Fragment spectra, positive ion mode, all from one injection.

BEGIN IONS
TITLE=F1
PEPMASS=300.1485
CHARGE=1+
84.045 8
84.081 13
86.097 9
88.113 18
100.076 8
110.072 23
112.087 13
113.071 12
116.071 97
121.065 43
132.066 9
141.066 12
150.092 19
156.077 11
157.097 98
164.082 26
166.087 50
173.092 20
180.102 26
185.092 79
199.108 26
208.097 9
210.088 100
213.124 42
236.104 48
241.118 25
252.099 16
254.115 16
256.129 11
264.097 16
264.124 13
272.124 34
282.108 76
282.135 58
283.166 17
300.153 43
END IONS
Small ions: 156.077 C6H10N3O2+, 150.092 C9H12NO+, 141.066 C6H9N2O2+, 121.065 C8H9O+, 116.071 C5H10NO2+, 113.071 C5H9N2O+, 100.076 C5H10NO+, 88.113 C5H14N+, 86.097 C5H12N+, 84.081 C5H10N+, 84.045 C4H6NO+. Retention 0.5 min.

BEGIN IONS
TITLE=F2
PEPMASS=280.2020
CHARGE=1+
84.081 6 C5H10N+
86.097 2 C5H12N+
88.113 30 C5H14N+
120.081 3 C8H10N+
130.087 3 C6H12NO2+
151.123 18 C9H15N2+
219.186 4 C14H23N2+ (loss of CH3NO2)
235.181 44 C14H23N2O+ (loss of CH3NO)
262.164 5
262.192 2 C15H24N3O+ (loss of H2O)
280.202 100 C15H26N3O2+ precursor
END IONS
Tentative composition C15H26N3O2+. This scan alone may not settle the call. Retention 0.5 min.

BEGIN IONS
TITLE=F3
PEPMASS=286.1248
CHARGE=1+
84.081 4 C5H10N+
86.097 2 C5H12N+
88.113 7 C5H14N+
100.076 3 C5H10NO+
113.021 15 C3H6NaO3+
116.071 14 C5H10NO2+
129.103 7
143.082 5
154.084 16 C6H13NNaO2+
169.134 17
171.050 12
171.076 5
171.113 3
172.058 6 C5H11NNaO4+
173.092 2
187.107 2
188.105 3
189.124 2
196.095 50 C8H15NNaO3+ (loss of C3H6O3)
197.129 7
199.108 7
206.115 6 C10H17NNaO2+ (loss of CH4O4)
226.105 5 C9H17NNaO4+ (loss of C2H4O2)
242.137 3 C10H21NNaO4+ (loss of CO2)
250.105 8
268.081 3
268.116 10 C11H19NNaO5+ (loss of H2O)
269.114 2
286.126 100 C11H21NNaO6+ precursor
END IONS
Tentative composition C11H21NNaO6+. This ion alone may not settle the call. Retention 0.5 min.

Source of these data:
Species: Mus musculus
Acquired on: Q Exactive
Preparation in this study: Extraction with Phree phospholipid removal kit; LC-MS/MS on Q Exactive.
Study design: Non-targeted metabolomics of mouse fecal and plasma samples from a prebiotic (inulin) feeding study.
Material: feces
Treatment: inulin prebiotic
Extract: Phree phospholipid removal kit
Study: Plasma and Fecal Samples
